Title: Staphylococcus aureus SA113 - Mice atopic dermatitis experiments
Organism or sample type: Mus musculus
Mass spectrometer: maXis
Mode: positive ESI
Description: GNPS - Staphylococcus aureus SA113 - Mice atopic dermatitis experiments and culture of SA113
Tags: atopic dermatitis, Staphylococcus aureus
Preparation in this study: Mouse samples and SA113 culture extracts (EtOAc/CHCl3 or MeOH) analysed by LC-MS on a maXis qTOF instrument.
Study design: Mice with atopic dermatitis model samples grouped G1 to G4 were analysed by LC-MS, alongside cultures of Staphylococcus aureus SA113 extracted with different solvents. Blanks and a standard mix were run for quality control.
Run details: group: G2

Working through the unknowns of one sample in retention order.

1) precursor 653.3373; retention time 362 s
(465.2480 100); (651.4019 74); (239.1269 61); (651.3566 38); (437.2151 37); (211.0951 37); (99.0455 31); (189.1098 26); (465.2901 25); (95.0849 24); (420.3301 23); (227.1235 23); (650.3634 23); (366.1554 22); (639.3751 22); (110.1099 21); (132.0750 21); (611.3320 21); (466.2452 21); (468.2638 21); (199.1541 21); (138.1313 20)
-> Mass differences fit C2H2O to 611.3320. Low-mass fragments fit 99.0455 C5H7O2+. Formula: undetermined. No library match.

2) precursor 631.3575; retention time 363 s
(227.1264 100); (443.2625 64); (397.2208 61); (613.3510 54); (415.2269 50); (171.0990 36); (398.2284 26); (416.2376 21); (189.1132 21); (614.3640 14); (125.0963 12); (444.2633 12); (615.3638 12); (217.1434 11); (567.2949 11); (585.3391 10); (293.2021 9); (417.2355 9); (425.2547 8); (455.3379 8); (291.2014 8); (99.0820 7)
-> Mass differences fit H2O to 613.3510. Low-mass fragments fit 99.0820 C6H11O+. Formula: undetermined. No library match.

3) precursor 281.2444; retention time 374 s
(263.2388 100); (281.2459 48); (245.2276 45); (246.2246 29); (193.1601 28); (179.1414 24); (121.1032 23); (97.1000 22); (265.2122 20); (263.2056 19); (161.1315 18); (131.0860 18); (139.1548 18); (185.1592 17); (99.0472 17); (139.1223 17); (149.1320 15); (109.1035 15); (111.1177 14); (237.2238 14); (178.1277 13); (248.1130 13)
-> Composition C18H33O2+; not identified further.

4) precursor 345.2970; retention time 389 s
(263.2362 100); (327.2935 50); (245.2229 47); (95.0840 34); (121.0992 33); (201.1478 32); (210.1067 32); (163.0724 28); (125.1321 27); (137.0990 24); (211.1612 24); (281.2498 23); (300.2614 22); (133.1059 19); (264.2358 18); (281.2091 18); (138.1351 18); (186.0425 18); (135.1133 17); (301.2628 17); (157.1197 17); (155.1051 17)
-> Composition C20H41O4+; not identified further. Much of the strong signal is not assigned to this ion.

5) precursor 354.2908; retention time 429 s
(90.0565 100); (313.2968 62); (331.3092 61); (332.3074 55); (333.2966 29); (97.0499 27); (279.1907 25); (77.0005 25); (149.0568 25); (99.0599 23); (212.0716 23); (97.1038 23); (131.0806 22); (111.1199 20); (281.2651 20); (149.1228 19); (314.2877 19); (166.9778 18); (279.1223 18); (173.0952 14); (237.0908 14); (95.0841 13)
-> Low-mass fragments fit 131.0806 C5H11N2O2+, 90.0565 C3H8NO2+. Formula: undetermined. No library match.

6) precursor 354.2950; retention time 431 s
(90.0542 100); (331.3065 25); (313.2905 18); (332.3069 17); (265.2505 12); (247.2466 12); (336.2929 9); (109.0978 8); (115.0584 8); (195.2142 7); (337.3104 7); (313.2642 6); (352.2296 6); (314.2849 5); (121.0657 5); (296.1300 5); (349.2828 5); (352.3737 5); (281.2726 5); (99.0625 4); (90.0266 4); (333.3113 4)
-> Low-mass fragments fit 90.0542 C3H8NO2+. Formula candidates: C21H40NO3+ (40% of fragment height). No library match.

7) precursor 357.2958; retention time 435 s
(265.2507 100) [C18H33O+ (loss of C3H8O3)]; (247.2425 56) [C18H31+]; (339.2931 27) [C21H39O3+ (loss of H2O)]; (266.2639 24); (355.2924 23); (121.1072 19); (161.0955 16) [C11H13O+]; (95.0161 14); (97.0642 14) [C6H9O+]; (157.1099 14); (340.2911 14); (199.1653 14); (283.2624 13) [C18H35O2+ (loss of C3H6O2)]; (248.2520 11); (227.1687 11); (209.0789 10); (332.2992 10); (314.2952 10); (332.3231 9); (333.3091 8); (307.2302 8); (331.3077 8)
-> A weak lead: MG 18:1, C21H40O4, [M+H]+. (p = 0.58)
